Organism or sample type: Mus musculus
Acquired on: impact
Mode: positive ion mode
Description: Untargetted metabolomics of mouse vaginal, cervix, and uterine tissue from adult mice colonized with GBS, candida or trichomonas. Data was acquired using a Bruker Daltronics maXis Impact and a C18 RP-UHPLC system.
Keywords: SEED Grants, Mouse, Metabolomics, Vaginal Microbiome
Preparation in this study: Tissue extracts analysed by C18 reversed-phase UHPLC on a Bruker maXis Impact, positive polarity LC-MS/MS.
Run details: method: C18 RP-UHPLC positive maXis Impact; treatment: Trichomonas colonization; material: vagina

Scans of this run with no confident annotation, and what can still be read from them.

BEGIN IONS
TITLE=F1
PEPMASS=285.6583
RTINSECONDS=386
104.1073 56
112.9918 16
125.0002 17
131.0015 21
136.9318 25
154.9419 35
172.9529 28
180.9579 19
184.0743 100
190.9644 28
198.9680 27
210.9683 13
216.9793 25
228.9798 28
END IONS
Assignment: Reads as inorganic or metal-containing ion. A better scan would help confirm this.

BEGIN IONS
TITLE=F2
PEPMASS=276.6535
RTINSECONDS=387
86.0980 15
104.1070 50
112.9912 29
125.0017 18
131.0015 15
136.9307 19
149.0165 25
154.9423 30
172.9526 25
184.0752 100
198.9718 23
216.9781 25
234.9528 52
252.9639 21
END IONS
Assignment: Reads as inorganic or metal-containing ion. A better scan would help confirm this.

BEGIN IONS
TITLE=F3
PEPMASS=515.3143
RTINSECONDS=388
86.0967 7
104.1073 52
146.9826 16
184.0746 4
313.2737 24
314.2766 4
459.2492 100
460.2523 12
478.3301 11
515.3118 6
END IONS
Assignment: Unknown.

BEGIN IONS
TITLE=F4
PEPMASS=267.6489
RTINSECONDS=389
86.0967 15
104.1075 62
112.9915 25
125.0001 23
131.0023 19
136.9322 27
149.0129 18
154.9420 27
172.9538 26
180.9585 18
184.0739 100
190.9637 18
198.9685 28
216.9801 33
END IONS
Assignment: Reads as inorganic or metal-containing ion. A better scan would help confirm this.

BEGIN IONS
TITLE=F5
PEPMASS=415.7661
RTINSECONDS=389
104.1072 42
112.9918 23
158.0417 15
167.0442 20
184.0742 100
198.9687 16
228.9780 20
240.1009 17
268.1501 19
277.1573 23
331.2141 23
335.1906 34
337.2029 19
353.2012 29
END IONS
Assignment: Not annotated.

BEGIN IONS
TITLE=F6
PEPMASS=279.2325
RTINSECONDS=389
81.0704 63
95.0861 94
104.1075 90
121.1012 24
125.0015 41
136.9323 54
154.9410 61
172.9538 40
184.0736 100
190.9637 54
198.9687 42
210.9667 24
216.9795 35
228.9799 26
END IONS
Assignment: Not annotated.

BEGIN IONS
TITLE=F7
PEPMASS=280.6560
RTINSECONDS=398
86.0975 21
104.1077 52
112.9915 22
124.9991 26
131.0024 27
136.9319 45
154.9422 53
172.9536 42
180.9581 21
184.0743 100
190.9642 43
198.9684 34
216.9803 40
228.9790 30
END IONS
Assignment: Reads as inorganic or metal-containing ion. A better scan would help confirm this.

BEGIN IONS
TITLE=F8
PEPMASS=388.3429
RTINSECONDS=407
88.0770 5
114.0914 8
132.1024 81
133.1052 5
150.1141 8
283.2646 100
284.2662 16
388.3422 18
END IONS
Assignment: Likely 2-[bis(2-hydroxyethyl)amino]ethyl hexadecanoate, CCCCCCCCCCCCCCCC(=O)OCCN(CCO)CCO or a close isomer (C22H45NO4, [M+H]+). Class: Fatty Acyls.
Annotated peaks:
  114.0914 C6H12NO+
  132.1024 C6H14NO2+
  283.2646 C18H35O2+ (C4H11NO2 lost)
  388.3422 C22H46NO4+ precursor
Candidates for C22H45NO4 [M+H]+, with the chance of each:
  2-[bis(2-hydroxyethyl)amino]ethyl hexadecanoate, CCCCCCCCCCCCCCCC(=O)OCCN(CCO)CCO, p=0.71
  something else, p=0.29

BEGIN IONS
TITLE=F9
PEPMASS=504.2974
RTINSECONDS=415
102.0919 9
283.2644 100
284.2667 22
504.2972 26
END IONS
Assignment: Candidate ion formulas, none certain: C23H47NNaO7S+, score 0.09.

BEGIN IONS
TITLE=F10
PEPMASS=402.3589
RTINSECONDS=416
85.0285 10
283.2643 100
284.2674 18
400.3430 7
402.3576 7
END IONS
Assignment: [M]+ of C23H48NO4; a weak lead is 2-hexadecanoyloxyethyl-bis(2-hydroxyethyl)-methylazanium, CCCCCCCCCCCCCCCC(=O)OCC[N+](C)(CCO)CCO or something close to it.
Annotated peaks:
  85.0285 C4H5O2+
  283.2643 C18H35O2+ (C5H13NO2 lost)
  402.3576 C23H48NO4+ precursor
Candidates, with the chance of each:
  2-hexadecanoyloxyethyl-bis(2-hydroxyethyl)-methylazanium, CCCCCCCCCCCCCCCC(=O)OCC[N+](C)(CCO)CCO as [M]+, p=0.69
  2-[2-[2-(methylamino)ethoxy]ethoxy]ethyl hexadecanoate, CCCCCCCCCCCCCCCC(=O)OCCOCCOCCNC as [M+H]+, p=0.03
  something else, p=0.28

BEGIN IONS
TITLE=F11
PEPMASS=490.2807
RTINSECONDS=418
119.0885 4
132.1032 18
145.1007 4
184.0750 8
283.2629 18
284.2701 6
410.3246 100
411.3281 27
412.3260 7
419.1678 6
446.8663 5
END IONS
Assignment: Likely formula C22H45NO7S ([M+Na]+, ion C22H45NNaO7S+).
Annotated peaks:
  119.0885 C6H15S+
  132.1032 C6H14NO2+
  283.2629 C18H35O2+
  410.3246 C22H45NNaO4+ (SO3 lost)
Candidates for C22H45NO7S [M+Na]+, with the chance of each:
  CCCCCCCCCCCCCCCC(=O)OCCN(CCO)CCOS(=O)(=O)O (in silico), p=0.20
  something else, p=0.80

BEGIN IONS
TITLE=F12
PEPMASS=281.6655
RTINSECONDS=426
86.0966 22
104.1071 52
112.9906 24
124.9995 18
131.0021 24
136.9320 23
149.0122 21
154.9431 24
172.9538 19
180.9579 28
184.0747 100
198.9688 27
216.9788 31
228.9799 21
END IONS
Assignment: Reads as inorganic or metal-containing ion. A better scan would help confirm this.

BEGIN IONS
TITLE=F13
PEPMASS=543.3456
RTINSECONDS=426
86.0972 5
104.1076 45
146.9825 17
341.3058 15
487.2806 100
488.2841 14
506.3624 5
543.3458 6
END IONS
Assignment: No annotation.

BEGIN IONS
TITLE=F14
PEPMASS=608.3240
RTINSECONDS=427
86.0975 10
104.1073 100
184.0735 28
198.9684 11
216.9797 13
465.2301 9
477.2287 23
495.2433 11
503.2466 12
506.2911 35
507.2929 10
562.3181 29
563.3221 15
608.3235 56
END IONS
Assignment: Precursor loses CH2O2 to 562.3181.

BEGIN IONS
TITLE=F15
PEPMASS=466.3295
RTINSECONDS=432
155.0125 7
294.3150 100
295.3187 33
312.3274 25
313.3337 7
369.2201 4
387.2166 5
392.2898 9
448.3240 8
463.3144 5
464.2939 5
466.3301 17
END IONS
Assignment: Probably LPE O-18:1, C23H48NO6P, as [M+H]+. A better scan would help confirm this.
Annotated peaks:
  294.3150 C20H40N+ (C3H9O6P lost)
  312.3274 C20H42NO+ (C3H7O5P lost)
  466.3301 C23H49NO6P+ precursor

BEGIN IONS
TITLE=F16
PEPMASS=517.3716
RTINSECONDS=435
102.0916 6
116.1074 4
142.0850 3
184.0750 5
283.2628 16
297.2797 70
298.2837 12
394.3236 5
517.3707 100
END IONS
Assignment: Ion formula probably C26H54NaO8+. Another ion of the same compound would help confirm this.
Annotated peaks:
  283.2628 C18H35O2+
  297.2797 C19H37O2+
  517.3707 C26H54NaO8+ precursor

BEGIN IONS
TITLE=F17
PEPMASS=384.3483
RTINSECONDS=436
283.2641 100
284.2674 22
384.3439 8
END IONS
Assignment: Ion formula probably C23H46NO3+.
Annotated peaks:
  283.2641 C18H35O2+ (C5H11NO lost)

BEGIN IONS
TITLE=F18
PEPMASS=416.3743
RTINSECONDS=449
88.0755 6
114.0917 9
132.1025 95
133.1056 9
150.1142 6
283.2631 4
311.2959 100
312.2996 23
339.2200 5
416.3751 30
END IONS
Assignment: [M+H]+ of C24H49NO4; a weak lead is CCCCCCCCCCCCCCCCCC(=O)OCCN(CCO)CCO or something close to it. Class: Fatty Acyls.
Annotated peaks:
  88.0755 C4H10NO+
  114.0917 C6H12NO+
  132.1025 C6H14NO2+
  283.2631 C18H35O2+ (C6H15NO2 lost)
  311.2959 C20H39O2+ (C4H11NO2 lost)
  416.3751 C24H50NO4+ precursor
Candidates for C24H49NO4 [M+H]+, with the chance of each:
  CCCCCCCCCCCCCCCCCC(=O)OCCN(CCO)CCO, p=0.62
  something else, p=0.38

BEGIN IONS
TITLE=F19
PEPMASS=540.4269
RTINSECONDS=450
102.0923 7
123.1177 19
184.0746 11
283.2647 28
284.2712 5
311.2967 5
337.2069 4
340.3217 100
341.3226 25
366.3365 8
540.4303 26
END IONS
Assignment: Likely formula C31H57NO6 ([M+H]+, ion C31H58NO6+). Class: Fatty Acyls.
Annotated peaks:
  102.0923 C5H12NO+
  123.1177 C9H15+
  184.0746 C9H12O4+•
  283.2647 C18H35O2+
  311.2967 C20H39O2+
  340.3217 C21H42NO2+
  366.3365 C23H44NO2+ (C8H14O4 lost)
  540.4303 C31H58NO6+ precursor
Candidates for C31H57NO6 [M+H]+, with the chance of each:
  CCCCCCCCCCCCCCCC(=O)OCCN1C(C)(C)CC(OC(=O)CCC(=O)O)CC1(C)C (in silico), p=0.23
  something else, p=0.77

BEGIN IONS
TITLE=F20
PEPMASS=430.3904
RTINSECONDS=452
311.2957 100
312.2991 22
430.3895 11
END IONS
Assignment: [M]+ of C25H52NO4; a weak lead is bis(2-hydroxyethyl)-methyl-(2-octadecanoyloxyethyl)azanium, CCCCCCCCCCCCCCCCCC(=O)OCC[N+](C)(CCO)CCO or something close to it.
Annotated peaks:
  311.2957 C20H39O2+ (C5H13NO2 lost)
  430.3895 C25H52NO4+ precursor
Candidates, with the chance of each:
  bis(2-hydroxyethyl)-methyl-(2-octadecanoyloxyethyl)azanium, CCCCCCCCCCCCCCCCCC(=O)OCC[N+](C)(CCO)CCO as [M]+, p=0.62
  2-(2-prop-2-enoxyethoxy)ethyl octadecanoate, C=CCOCCOCCOC(=O)CCCCCCCCCCCCCCCCC as [M+NH4]+, p=0.04
  2-[2-[2-(methylamino)ethoxy]ethoxy]ethyl octadecanoate, CCCCCCCCCCCCCCCCCC(=O)OCCOCCOCCNC as [M+H]+, p=0.03
  something else, p=0.31

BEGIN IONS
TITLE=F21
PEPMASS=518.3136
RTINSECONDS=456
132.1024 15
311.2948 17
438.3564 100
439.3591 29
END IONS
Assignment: Likely formula C24H49NO7S ([M+Na]+, ion C24H49NNaO7S+).
Annotated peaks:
  132.1024 C6H14NO2+
  311.2948 C20H39O2+
  438.3564 C24H49NNaO4+ (SO3 lost)
Candidates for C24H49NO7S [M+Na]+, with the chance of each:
  CCCCCCCCCCCCCCCCCC(=O)OCCN(CCO)CCOS(=O)(=O)O (in silico), p=0.21
  something else, p=0.79

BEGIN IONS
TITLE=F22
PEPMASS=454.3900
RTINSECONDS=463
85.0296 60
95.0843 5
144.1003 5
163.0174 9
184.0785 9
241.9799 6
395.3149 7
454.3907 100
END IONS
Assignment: The ion is C27H52NO4+. Class: Fatty Acyls. A better scan would help confirm this.
Annotated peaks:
  85.0296 C4H5O2+
  395.3149 C24H43O4+ (C3H9N lost)
  454.3907 C27H52NO4+ precursor

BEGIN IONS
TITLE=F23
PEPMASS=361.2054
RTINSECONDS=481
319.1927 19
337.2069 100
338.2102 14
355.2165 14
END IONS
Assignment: Candidate ion formulas, none certain: C19H29N4OS+, score 0.08.

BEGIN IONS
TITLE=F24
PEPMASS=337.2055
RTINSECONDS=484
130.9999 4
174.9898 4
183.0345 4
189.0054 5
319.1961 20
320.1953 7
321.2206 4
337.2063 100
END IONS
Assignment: Ion formula probably C19H30ClN2O+. A better scan would help confirm this.

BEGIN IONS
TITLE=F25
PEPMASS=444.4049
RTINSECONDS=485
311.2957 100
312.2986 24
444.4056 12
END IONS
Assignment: Ion formula probably C26H54NO4+.
Annotated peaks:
  311.2957 C20H39O2+ (C6H15NO2 lost)
  444.4056 C26H54NO4+ precursor
Candidates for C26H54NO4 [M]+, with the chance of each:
  CCCCCCCCCCCCCCCCCC(=O)OCC[N+](C)(C)CCOCCO (in silico), p=0.11
  something else, p=0.89

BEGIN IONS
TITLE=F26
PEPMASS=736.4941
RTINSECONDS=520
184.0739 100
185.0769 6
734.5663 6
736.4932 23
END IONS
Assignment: Ion formula probably C41H71NO8P+. A better scan would help confirm this.
Annotated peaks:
  184.0739 C5H15NO4P+
  736.4932 C41H71NO8P+ precursor

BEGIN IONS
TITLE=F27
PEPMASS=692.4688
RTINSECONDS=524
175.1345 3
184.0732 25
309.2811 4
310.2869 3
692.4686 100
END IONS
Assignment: Ion formula probably C39H67NO7P+. A better scan would help confirm this.
Annotated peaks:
  175.1345 C9H19O3+
  184.0732 C5H15NO4P+
  309.2811 C20H37O2+
  692.4686 C39H67NO7P+ precursor

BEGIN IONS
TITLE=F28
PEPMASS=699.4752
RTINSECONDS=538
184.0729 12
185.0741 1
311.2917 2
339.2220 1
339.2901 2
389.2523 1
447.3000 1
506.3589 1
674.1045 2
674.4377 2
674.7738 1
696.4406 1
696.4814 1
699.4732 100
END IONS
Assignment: Ion formula probably C37H68N2O8P+.
Annotated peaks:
  184.0729 C9H12O4+•
  339.2901 C21H39O3+
  447.3000 C22H44N2O5P+
  699.4732 C37H68N2O8P+ precursor

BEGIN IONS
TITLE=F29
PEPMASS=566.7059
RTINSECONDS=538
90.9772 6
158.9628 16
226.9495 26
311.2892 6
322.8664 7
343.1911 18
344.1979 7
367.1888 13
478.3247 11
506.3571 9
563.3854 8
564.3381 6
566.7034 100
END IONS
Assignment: Reads as inorganic or metal-containing ion. A better scan would help confirm this.
